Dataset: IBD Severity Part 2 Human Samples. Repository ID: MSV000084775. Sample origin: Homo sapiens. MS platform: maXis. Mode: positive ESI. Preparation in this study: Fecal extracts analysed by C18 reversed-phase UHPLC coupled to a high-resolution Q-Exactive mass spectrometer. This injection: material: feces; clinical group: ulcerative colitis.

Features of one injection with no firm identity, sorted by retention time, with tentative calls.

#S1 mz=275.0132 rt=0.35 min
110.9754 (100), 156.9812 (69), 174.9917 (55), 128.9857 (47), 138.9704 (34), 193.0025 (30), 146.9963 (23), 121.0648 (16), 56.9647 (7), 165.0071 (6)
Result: Likely inorganic or metal-containing ion. (p = 0.80)

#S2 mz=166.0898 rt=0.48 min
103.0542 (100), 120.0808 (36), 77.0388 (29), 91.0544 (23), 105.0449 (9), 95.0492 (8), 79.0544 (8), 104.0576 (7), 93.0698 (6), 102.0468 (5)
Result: [M+H]+ of C9H11NO2; a weak lead is Phenylalanine, NC(Cc1ccccc1)C(=O)O or something close to it. (p = 0.54).
Candidates for C9H11NO2 [M+H]+, with the chance of each: 0.36 Phenylalanine, NC(Cc1ccccc1)C(=O)O | 0.64 none of these
Assigned peaks: 77.0388 C6H5+ (C3H7NO2 lost) | 79.0544 C6H7+ (C3H5NO2 lost) | 91.0544 C7H7+ (C2H5NO2 lost) | 93.0698 C7H9+ (C2H3NO2 lost) | 95.0492 C6H7O+ (C3H5NO lost) | 103.0542 C8H7+ (CH5NO2 lost) | 120.0808 C8H10N+ (CH2O2 lost)

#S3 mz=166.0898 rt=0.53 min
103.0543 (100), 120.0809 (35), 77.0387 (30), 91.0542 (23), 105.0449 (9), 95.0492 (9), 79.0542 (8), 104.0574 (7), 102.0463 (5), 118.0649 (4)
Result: [M+H]+ of C9H11NO2; a weak lead is Phenylalanine, NC(Cc1ccccc1)C(=O)O or something close to it. (p = 0.54).
Candidates for C9H11NO2 [M+H]+, with the chance of each: 0.36 Phenylalanine, NC(Cc1ccccc1)C(=O)O | 0.64 none of these
Assigned peaks: 77.0387 C6H5+ (C3H7NO2 lost) | 79.0542 C6H7+ (C3H5NO2 lost) | 91.0542 C7H7+ (C2H5NO2 lost) | 95.0492 C6H7O+ (C3H5NO lost) | 103.0543 C8H7+ (CH5NO2 lost) | 118.0649 C8H8N+ (CH4O2 lost) | 120.0809 C8H10N+ (CH2O2 lost)

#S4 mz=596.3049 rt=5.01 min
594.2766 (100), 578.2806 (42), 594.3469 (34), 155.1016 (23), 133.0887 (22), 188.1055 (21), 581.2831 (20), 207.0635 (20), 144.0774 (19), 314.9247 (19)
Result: Tentative composition C29H51KNO7S+. This ion alone may not settle the call.

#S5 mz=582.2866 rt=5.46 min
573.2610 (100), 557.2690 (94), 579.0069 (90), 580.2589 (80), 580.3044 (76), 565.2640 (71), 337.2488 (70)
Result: Tentative composition C31H45KNO7+. This ion alone may not settle the call.

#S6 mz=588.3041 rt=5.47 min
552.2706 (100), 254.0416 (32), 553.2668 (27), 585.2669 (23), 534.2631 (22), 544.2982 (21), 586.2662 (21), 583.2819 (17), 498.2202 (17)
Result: Tentative composition C34H42N3O6+. This ion alone may not settle the call.

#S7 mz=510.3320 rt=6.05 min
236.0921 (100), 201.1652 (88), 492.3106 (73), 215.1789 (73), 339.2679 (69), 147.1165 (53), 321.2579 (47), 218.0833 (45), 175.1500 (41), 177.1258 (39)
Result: Tentative composition C28H48NO5S+. (p = 0.70).
Assigned peaks: 147.1165 C11H15+ | 175.1500 C10H23S+ | 177.1258 C12H17O+ | 201.1652 C12H25S+ | 215.1789 C16H23+ | 218.0833 C9H16NO3S+ | 321.2579 C21H37S+ (C7H11NO5 lost) | 492.3106 C28H46NO4S+ (H2O lost)

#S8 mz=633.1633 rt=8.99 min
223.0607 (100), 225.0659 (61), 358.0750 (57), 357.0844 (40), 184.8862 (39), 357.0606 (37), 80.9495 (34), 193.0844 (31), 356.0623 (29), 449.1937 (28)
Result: Likely siloxane background ion. This scan alone may not settle the call. (p = 0.93)
